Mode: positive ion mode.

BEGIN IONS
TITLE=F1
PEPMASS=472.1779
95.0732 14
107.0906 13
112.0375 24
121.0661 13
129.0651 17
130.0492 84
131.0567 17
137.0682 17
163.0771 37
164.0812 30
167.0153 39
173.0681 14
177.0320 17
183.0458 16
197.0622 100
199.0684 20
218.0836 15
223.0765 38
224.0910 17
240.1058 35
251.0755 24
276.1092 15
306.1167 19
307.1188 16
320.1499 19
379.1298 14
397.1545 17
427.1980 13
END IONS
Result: Best ion formula, uncertain: C20H30N3O8S+. This scan alone may not settle the call. Confidence 0.72. RT 5.3 min.
Peak formulas, by exact mass: m/z 397.1545 C19H27NO6S+•; m/z 276.1092 C11H18NO7+ loss of C9H12N2OS; m/z 251.0755 C9H15O8+; m/z 224.0910 C11H14NO4+; m/z 223.0765 C15H11O2+; m/z 218.0836 C9H16NO3S+; m/z 197.0622 C10H13O2S+; m/z 183.0458 C7H9N3OS+•; m/z 167.0153 C8H7O2S+; m/z 164.0812 C8H10N3O+; m/z 130.0492 C5H8NO3+; m/z 129.0651 C5H9N2O2+

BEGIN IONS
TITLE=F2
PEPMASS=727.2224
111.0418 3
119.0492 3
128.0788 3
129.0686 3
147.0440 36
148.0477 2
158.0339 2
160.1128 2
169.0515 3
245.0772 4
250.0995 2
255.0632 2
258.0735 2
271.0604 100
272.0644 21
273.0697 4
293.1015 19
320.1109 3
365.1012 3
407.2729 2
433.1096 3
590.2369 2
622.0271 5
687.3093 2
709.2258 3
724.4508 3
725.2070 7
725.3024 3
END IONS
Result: Ranked ion formulas (unconfirmed): C34H40NaO16+ (score 0.23, explains 80%). RT 5.3 min.

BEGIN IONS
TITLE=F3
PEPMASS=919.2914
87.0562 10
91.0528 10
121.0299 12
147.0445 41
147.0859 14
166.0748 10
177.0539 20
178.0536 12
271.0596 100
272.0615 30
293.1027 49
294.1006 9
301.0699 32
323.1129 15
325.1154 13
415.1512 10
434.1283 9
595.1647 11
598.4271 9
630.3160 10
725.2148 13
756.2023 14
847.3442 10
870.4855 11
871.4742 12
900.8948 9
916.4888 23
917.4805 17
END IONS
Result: Best ion formula, uncertain: C43H51O22+. This scan alone may not settle the call. Confidence 0.71. RT 5.4 min.
Peak formulas, by exact mass: m/z 756.2023 C40H36O15+•; m/z 725.2148 C29H41O21+ loss of C14H10O; m/z 595.1647 C27H31O15+; m/z 415.1512 C26H23O5+; m/z 323.1129 C16H19O7+; m/z 301.0699 C16H13O6+; m/z 293.1027 C15H17O6+; m/z 271.0596 C15H11O5+; m/z 177.0539 C10H9O3+; m/z 147.0445 C9H7O2+

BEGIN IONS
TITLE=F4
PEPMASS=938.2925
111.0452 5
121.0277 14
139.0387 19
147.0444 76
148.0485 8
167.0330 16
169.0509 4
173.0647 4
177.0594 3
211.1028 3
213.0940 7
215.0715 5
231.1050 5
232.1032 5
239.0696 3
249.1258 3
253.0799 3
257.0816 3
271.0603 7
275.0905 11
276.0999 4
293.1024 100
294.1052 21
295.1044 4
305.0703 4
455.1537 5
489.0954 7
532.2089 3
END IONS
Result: C42H52NO23+; most likely C42H48O23 as [M+NH4]+. No structure assigned. Confidence 0.89. RT 5.4 min.
Chance of each structure for C42H48O23 [M+NH4]+: CC1OC(OCC2OC(OC3=Cc4c(cc(O)cc4OC4OC(CO)C(O)C(O)C4O)OC3c3cc(O)c(O)c(O)c3)C(O)C(O)C2O)C(O)C(O)C1OC(=O)C=Cc1ccc(O)cc1, p=13%; CC1OC(OCC2OC(OC3=Cc4c(cc(O)cc4OC4OC(CO)C(O)C(O)C4O)OC3c3cc(O)c(O)c(O)c3)C(O)C(O)C2O)C(O)C(OC(=O)C=Cc2ccc(O)cc2)C1O, p=4%; other, p=83%
Peak formulas, by exact mass: m/z 455.1537 C21H27O11+; m/z 293.1024 C15H17O6+; m/z 275.0905 C15H15O5+; m/z 271.0603 C15H11O5+; m/z 215.0715 C13H11O3+; m/z 167.0330 C8H7O4+; m/z 147.0444 C9H7O2+; m/z 139.0387 C7H7O3+; m/z 121.0277 C7H5O2+

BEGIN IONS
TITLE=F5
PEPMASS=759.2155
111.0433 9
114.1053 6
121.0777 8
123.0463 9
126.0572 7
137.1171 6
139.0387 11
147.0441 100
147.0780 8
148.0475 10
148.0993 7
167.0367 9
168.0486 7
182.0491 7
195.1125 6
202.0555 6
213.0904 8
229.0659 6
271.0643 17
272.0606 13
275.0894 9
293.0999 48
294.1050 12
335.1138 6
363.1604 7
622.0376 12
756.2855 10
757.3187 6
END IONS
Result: Best ion formula, uncertain: C36H39O18+. This scan alone may not settle the call. Confidence 0.83. RT 5.4 min.
Peak formulas, by exact mass: m/z 363.1604 C23H23O4+; m/z 335.1138 C17H19O7+; m/z 293.0999 C15H17O6+; m/z 275.0894 C15H15O5+; m/z 271.0643 C8H15O10+; m/z 229.0659 C17H9O+; m/z 213.0904 C14H13O2+; m/z 147.0441 C9H7O2+; m/z 139.0387 C7H7O3+; m/z 111.0433 C6H7O2+

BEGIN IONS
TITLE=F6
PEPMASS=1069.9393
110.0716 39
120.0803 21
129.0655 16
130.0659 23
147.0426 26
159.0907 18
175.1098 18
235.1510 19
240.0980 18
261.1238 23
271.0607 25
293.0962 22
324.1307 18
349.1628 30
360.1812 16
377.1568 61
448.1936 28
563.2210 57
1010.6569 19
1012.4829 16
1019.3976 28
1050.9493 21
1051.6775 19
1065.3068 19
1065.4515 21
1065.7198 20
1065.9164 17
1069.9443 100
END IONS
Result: Low-mass fragments fit 130.0659 C9H8N+, 120.0803 C8H10N+. Often a marker: 130.0659 (indole methylene), 120.0803 (phenylalanine immonium); isomers are possible. RT 5.5 min.

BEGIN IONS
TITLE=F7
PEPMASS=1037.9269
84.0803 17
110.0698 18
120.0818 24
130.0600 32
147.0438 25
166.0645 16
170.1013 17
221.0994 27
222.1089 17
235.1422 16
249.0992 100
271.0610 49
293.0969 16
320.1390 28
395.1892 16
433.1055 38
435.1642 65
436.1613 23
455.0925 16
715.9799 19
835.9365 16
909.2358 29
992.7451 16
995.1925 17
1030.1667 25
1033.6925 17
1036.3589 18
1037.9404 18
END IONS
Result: Low-mass fragments fit 120.0818 C8H10N+, 84.0803 C5H10N+. Often a marker: 120.0818 (phenylalanine immonium), 84.0803 (lysine or pipecolate immonium); isomers are possible. RT 5.6 min.

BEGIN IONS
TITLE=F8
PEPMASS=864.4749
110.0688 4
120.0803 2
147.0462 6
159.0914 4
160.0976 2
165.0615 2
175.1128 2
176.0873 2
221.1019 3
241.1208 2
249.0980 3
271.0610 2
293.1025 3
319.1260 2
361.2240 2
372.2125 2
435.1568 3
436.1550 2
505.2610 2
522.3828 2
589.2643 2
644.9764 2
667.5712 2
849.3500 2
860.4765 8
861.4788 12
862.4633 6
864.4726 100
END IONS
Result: Low-mass fragments fit 159.0914 C10H11N2+, 120.0803 C8H10N+. Often a marker: 159.0914 (tryptophan immonium); isomers are possible. RT 5.6 min.

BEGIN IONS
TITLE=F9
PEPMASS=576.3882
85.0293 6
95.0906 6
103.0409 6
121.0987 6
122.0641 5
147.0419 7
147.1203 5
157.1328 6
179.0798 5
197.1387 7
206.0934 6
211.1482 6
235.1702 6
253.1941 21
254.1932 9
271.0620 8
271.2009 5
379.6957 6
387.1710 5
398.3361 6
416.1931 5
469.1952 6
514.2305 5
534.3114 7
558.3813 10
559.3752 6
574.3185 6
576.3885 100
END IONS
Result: Best ion formula, uncertain: C33H54NO7+. RT 5.7 min.

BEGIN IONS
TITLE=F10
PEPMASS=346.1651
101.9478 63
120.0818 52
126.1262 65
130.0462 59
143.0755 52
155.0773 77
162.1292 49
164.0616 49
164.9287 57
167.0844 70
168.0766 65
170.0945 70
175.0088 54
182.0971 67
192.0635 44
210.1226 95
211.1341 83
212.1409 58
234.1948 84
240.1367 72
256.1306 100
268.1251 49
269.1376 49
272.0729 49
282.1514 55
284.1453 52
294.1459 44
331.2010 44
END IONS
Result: Best ion formula, uncertain: C19H24NO5+. Some main peaks are unassigned, so the spectrum may be mixed. RT 6.2 min.

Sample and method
Organism: Solanum tuberosum
MS platform: maXis Impact
Treatment: Chips
Method: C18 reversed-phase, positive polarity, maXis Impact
Material: potato tuber
Strain: Mountain Rose
Flesh color: Red
Project: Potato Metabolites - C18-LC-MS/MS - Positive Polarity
